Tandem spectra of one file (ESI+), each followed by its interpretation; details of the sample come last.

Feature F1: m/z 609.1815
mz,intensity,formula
57.0344,3,
71.0499,23,C4H7O+
85.0290,32,C4H5O2+
129.0548,11,C6H9O3+
301.0709,5,C16H13O6+
313.0708,64,C17H13O6+
325.0714,4,
343.0814,100,C18H15O7+
353.1018,6,C20H17O6+
367.0814,72,C20H15O7+
379.0821,6,
381.0972,4,
391.0810,8,
397.0921,56,C21H17O8+
409.0920,40,
427.1026,50,C22H19O9+
445.1133,62,C22H21O10+
463.1238,63,C22H23O11+
Annotation?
Tentatively COc1cc(-c2cc(=O)c3c(O)c(C4OC(CO)C(O)C(O)C4OC4OC(C)C(O)C(O)C4O)c(O)cc3o2)ccc1O or a related isomer (C28H32O15, [M+H]+). Class: Flavonoids. Confidence 0.53. It comes off at 259 s.
Ranked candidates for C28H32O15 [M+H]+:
- COc1cc(-c2cc(=O)c3c(O)c(C4OC(CO)C(O)C(O)C4OC4OC(C)C(O)C(O)C4O)c(O)cc3o2)ccc1O (0.08)
- COc1ccc(-c2cc(=O)c3c(O)c(C4OC(CO)C(O)C(O)C4OC4OC(C)C(O)C(O)C4O)c(O)cc3o2)cc1O (in silico) (0.05)
- COc1cc2oc(-c3ccc(O)c(O)c3)cc(=O)c2c(O)c1C1OC(CO)C(O)C(O)C1OC1OC(C)C(O)C(O)C1O (0.03)
- not listed (0.84)

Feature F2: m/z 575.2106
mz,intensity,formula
116.9504,1,
254.7294,1,
412.1485,1,
413.1575,18,C21H26NaO7+
413.2506,4,
518.1450,1,
575.2113,100,C27H36NaO12+ precursor
Best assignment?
Ion formula probably C27H36NaO12+. Confidence 0.51. It comes off at 265 s.

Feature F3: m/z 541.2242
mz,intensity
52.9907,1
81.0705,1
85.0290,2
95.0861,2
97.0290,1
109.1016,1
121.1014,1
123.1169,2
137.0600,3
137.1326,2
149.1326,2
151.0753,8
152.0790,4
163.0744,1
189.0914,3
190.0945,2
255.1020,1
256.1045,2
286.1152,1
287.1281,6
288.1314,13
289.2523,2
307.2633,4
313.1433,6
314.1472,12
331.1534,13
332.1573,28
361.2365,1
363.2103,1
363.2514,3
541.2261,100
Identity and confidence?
Ion formula probably C24H38NaO12+. A better scan would help confirm this. It comes off at 261 s.

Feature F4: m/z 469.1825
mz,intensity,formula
81.0342,12,C5H5O+
83.0499,6,C5H7O+
99.0445,5,C5H7O2+
103.0393,2,
109.0289,7,C6H5O2+
117.0551,2,
127.0393,3,
175.0867,4,
191.0817,54,C10H11N2O2+
271.1080,4,
289.1186,18,C15H17N2O4+
290.1032,5,C15H16NO5+
307.1291,100,C15H19N2O5+
325.1398,80,C15H21N2O6+
331.1290,21,C17H19N2O5+
349.1395,13,C17H21N2O6+
371.1599,4,C20H23N2O5+ loss of CH6O5
389.1709,7,C20H25N2O6+ loss of CH4O4
397.1405,14,C21H21N2O6+ loss of H8O4
415.1505,24,C21H23N2O7+ loss of 3 H2O
433.1607,23,C21H25N2O8+ loss of 2 H2O
451.1714,22,C21H27N2O9+ loss of H2O
What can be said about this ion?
Ion formula probably C21H29N2O10+. Confidence 0.85. It comes off at 266 s.

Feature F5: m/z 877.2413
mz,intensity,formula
105.0343,4,
117.1439,3,
145.1295,3,
178.8662,4,
209.0176,4,
287.0545,6,C15H11O6+
291.6888,4,
299.0551,75,C16H11O6+
329.0658,100,C17H13O7+
339.0879,4,C19H15O6+
353.0659,77,C19H13O7+
365.0653,8,C20H13O7+
377.0664,7,C21H13O7+
383.0759,49,C20H15O8+
391.3333,4,
395.0754,49,C21H15O8+
413.0869,65,C21H17O9+
431.0974,53,C21H19O10+
449.1079,9,C21H21O11+
526.9567,4,
757.1965,7,C36H37O18+
859.2324,5,C40H43O21+ loss of H2O
What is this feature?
C40H45O22+; most likely C40H44O22 as [M+H]+. No structure assigned. Class: Flavonoids. Confidence 0.79. It comes off at 262 s.
Ranked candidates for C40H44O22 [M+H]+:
- O=C(OCC1OC(OC2C(Oc3cc4oc(-c5ccc(O)c(O)c5)cc(=O)c4c(O)c3C3OC(CO)C(O)C(O)C3O)OC(CO)C(O)C2O)C(O)C(O)C1O)c1ccccc1 (in silico) (0.12)
- not listed (0.88)

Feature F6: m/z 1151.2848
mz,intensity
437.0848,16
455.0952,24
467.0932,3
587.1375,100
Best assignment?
The ion is C52H56NaO28+. Some main peaks are unassigned, so the spectrum may be mixed. It comes off at 254 s.

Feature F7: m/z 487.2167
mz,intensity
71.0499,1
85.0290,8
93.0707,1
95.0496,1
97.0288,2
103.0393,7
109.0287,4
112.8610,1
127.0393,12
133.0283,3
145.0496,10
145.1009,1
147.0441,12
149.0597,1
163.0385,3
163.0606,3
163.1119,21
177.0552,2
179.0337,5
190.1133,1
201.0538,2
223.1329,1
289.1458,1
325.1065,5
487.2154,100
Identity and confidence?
Losses from the precursor: C12H20O10 to 163.1119. Candidate ion formulas, none certain: C23H35O11+ (92% of fragment height). The first would be C23H34O11 as [M+H]+. Under C23H35O11+: peaks explained: 223.1329 C13H19O3+, 201.0538 C12H9O3+, 179.0337 C9H7O4+, 177.0552 C10H9O3+, 163.1119 C11H15O+, 163.0606 C6H11O5+, 163.0385 C9H7O3+, 149.0597 C9H9O2+, 147.0441 C9H7O2+, 145.1009 C11H13+, 145.0496 C6H9O4+, 133.0283 C8H5O2+, 127.0393 C6H7O3+, 109.0287 C6H5O2+, 103.0393 C4H7O3+, 97.0288 C5H5O2+, 95.0496 C6H7O+, 93.0707 C7H9+, 85.0290 C4H5O2+, 71.0499 C4H7O+. It comes off at 261 s.

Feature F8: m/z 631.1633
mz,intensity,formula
81.0637,4,
84.9141,4,
116.8810,4,
135.8615,4,
173.7949,4,
365.0640,16,C18H14NaO7+
367.2247,5,
378.4567,5,
395.0755,10,
437.2541,4,
449.0855,5,C22H18NaO9+
467.0958,65,C22H20NaO10+
485.1056,98,C22H22NaO11+
511.1252,6,C26H23O11+
603.2313,5,
631.1622,100,C28H32NaO15+ precursor
What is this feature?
Tentatively COc1cc(-c2cc(=O)c3c(O)c(C4OC(CO)C(O)C(O)C4OC4OC(C)C(O)C(O)C4O)c(O)cc3o2)ccc1O or a related isomer (C28H32O15, [M+Na]+). Class: Flavonoids. Confidence 0.52. It comes off at 261 s.
Ranked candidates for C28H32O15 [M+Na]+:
- COc1cc(-c2cc(=O)c3c(O)c(C4OC(CO)C(O)C(O)C4OC4OC(C)C(O)C(O)C4O)c(O)cc3o2)ccc1O (0.10)
- not listed (0.90)

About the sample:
Organism: Phlox paniculata
Mass spectrometer: Orbitrap Fusion
Material: leaf
Setting: botanical garden, adult live plants
Data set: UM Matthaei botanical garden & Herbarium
Tags: Plant peptides
